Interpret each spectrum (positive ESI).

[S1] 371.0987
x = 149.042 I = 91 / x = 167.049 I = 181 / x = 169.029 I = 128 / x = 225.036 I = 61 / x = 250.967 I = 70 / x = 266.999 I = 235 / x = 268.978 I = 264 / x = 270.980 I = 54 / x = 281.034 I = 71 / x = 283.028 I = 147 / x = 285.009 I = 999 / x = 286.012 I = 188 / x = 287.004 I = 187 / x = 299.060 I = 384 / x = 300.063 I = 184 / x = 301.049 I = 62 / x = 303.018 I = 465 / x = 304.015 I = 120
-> Reads as siloxane background ion. Retention 7.6 min.

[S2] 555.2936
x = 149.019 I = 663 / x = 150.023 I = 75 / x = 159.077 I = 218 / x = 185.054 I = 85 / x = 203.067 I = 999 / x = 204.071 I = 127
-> Best ion formula, uncertain: C27H48NaO8S+. Likely class: Steroids and steroid derivatives. A better scan would help confirm this. Retention 7.7 min.
Peaks: 149.019 C6H6NaO3+; 159.077 C9H12NaO+; 203.067 C10H12NaO3+

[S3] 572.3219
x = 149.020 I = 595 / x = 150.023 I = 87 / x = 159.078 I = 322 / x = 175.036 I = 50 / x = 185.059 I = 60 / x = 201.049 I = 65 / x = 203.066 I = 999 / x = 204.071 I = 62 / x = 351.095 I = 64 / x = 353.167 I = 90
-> Best ion formula, uncertain: C32H46NO8+. Another ion of the same compound would help confirm this. Some main peaks are unassigned, so the spectrum may be mixed. Retention 7.7 min.

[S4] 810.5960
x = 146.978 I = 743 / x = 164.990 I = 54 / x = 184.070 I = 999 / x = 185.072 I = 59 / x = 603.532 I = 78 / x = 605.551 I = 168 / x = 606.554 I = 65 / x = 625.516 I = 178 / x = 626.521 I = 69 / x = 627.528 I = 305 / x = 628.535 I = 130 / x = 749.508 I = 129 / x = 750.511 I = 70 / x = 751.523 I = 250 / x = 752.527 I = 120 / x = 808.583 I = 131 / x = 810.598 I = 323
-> Composition C46H85NO8P+; not identified further. Retention 8.0 min.

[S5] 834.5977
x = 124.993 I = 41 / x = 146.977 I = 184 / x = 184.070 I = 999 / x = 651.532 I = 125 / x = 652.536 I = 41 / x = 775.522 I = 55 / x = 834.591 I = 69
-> Composition C48H85NO8P+; not identified further. Retention 8.1 min.

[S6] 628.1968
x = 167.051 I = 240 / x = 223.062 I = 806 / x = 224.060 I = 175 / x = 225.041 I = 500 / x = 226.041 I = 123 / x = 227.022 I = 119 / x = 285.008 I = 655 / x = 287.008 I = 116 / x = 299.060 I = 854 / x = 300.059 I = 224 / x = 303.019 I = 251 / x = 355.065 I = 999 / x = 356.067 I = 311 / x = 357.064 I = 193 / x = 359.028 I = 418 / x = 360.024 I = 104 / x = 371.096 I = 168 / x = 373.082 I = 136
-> Reads as siloxane background ion. Retention 8.1 min.

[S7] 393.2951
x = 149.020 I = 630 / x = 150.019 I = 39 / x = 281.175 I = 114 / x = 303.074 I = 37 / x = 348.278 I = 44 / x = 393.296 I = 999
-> Likely formula C22H42O4 ([M+Na]+, ion C22H42NaO4+). Likely class: Fatty Acyls. A better scan would help confirm this. Retention 8.1 min.
Possible structures for C22H42O4 [M+Na]+ (probability): Dioctyl adipate, CCCCCCCCOC(=O)CCCCC(=O)OCCCCCCCC: 0.29; Di(2-ethylhexyl) adipate, CCCCC(CC)COC(=O)CCCCC(=O)OCC(CC)CCCC: 0.08; something else: 0.63

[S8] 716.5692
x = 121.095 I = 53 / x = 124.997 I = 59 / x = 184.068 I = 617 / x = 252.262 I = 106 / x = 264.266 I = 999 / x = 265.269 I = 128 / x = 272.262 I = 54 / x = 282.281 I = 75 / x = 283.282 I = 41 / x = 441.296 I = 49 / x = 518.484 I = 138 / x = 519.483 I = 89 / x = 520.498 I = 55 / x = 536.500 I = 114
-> Likely the lipid HexCer 34:1;O3 (C40H77NO9, [M+H]+). A better scan would help confirm this. Retention 8.5 min.
Peaks: 264.266 C18H34N+; 282.281 C18H36NO+; 536.500 C34H66NO3+

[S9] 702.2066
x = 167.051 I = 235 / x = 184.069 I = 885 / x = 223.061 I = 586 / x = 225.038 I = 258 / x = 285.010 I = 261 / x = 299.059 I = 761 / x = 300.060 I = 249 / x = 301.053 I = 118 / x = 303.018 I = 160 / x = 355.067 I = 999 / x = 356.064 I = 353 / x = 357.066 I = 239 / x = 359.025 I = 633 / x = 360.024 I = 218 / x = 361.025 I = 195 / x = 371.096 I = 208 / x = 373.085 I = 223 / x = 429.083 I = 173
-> Reads as siloxane background ion. Retention 8.5 min.

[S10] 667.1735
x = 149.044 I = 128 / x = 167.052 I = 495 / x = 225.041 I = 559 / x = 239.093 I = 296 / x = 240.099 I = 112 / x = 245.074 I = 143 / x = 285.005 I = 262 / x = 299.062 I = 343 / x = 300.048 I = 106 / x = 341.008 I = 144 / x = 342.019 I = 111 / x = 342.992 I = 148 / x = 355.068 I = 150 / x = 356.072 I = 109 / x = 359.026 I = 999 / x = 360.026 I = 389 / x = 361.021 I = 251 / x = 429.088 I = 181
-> Reads as siloxane background ion. Retention 8.5 min.

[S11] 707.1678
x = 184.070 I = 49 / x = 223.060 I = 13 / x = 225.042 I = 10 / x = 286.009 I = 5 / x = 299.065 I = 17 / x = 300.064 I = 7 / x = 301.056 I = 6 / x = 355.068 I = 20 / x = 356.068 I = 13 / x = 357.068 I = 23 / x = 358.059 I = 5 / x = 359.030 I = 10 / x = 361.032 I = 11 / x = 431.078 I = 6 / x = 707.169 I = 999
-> Reads as siloxane background ion. Retention 8.5 min.

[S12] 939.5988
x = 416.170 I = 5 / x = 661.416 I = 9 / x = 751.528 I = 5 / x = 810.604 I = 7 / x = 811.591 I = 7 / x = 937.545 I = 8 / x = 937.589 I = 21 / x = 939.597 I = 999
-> Best ion formula, uncertain: C51H88O13P+. A better scan would help confirm this. Retention 8.6 min.

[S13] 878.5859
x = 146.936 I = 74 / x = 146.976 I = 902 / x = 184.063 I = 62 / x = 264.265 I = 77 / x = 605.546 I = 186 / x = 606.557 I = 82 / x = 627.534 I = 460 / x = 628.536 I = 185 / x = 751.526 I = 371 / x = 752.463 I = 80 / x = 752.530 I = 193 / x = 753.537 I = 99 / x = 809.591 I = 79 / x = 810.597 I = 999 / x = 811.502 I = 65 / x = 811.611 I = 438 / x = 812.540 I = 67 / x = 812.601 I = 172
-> Best ion formula, uncertain: C47H86NNaO10P+. Another ion of the same compound would help confirm this. Retention 8.7 min.
Peaks: 264.265 C16H35NNa+

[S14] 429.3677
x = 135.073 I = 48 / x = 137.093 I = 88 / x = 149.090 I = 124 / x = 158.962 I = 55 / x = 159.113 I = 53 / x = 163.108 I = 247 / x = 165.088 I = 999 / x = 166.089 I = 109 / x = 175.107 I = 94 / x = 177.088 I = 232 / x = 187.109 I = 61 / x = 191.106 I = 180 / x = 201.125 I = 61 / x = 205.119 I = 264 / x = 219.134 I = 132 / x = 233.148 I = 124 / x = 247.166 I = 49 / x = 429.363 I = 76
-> Composition C29H49O2+; not identified further. A better scan would help confirm this. Some main peaks are unassigned, so the spectrum may be mixed. Retention 8.8 min.

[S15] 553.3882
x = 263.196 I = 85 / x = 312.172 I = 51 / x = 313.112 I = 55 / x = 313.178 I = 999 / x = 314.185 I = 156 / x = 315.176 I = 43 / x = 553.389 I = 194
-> Likely formula C30H58O5S ([M+Na]+, ion C30H58NaO5S+). Retention 8.8 min.
Possible structures for C30H58O5S [M+Na]+ (probability): Didodecyl 3,3'-sulphinylbispropionate, CCCCCCCCCCCCOC(=O)CC[S+]([O-])CCC(=O)OCCCCCCCCCCCC: 0.37; something else: 0.63
Peaks: 263.196 C15H28NaO2+; 313.178 C15H30NaO3S+; 553.389 C30H58NaO5S+ precursor

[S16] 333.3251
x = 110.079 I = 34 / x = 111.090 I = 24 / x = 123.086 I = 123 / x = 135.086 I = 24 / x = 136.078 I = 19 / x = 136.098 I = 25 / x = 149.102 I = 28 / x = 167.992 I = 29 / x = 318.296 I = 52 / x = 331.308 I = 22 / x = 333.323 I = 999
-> Best ion formula, uncertain: C22H41N2+. Retention 8.9 min.

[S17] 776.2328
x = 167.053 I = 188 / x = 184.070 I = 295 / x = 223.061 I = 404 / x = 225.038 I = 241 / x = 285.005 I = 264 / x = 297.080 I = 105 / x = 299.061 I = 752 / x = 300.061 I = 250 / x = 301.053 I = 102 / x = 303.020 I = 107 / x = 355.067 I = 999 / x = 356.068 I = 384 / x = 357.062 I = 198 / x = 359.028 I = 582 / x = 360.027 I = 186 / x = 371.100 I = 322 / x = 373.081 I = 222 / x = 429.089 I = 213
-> Reads as siloxane background ion. Retention 8.9 min.

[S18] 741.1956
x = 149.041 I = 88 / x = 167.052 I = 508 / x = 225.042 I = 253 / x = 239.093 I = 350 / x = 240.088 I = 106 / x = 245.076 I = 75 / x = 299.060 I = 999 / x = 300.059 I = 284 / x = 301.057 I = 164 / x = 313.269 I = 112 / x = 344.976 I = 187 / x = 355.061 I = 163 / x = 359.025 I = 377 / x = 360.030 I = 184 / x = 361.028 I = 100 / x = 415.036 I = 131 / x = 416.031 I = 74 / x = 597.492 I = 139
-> Reads as siloxane background ion. A better scan would help confirm this. Retention 8.9 min.

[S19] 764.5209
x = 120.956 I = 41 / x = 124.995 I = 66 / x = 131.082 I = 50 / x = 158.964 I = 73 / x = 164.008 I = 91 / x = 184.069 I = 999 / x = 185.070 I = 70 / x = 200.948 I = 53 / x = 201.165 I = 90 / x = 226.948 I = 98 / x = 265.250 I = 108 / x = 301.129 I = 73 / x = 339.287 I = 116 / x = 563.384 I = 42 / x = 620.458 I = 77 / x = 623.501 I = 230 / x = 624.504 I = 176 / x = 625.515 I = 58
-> Composition C43H75NO8P+; not identified further. Retention 9.0 min.

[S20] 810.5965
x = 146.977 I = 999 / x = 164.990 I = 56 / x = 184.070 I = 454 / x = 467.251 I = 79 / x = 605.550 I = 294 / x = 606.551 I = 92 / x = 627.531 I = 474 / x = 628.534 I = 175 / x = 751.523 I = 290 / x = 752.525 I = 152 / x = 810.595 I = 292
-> Composition C46H85NO8P+; not identified further. A better scan would help confirm this. Retention 9.0 min.

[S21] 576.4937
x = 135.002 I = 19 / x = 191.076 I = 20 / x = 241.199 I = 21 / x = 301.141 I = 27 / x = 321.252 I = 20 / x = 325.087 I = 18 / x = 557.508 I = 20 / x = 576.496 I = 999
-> Composition C34H67NNaO4+; not identified further. Another ion of the same compound would help confirm this. Retention 9.0 min.

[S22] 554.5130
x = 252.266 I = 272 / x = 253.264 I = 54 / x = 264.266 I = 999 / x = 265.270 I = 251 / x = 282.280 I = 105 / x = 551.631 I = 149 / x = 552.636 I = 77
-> Tentatively the lipid Cer 34:1;O3 (C34H67NO4, [M+H]+). Retention 9.0 min.
Peaks: 252.266 C17H34N+; 264.266 C18H34N+; 282.280 C18H36NO+

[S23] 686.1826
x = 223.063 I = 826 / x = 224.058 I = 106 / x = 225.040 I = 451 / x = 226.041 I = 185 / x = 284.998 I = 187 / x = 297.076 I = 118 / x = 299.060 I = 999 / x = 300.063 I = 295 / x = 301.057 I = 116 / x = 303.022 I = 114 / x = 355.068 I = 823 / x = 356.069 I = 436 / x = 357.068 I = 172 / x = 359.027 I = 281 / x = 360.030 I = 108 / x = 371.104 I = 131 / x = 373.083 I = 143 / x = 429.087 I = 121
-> Reads as siloxane background ion. Retention 9.1 min.

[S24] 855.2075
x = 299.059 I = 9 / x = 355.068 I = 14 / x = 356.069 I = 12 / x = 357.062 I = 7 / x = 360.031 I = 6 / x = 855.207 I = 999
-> Reads as siloxane background ion. Retention 9.3 min.

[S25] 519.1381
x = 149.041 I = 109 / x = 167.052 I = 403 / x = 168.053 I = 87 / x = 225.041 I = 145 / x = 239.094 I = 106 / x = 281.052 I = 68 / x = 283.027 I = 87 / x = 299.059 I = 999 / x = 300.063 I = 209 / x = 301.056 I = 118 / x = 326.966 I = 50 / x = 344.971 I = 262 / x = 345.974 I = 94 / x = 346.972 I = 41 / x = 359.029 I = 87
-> Reads as siloxane background ion. Retention 9.3 min.

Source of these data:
Source given for the study: animalia
MS platform: maXis
Preparation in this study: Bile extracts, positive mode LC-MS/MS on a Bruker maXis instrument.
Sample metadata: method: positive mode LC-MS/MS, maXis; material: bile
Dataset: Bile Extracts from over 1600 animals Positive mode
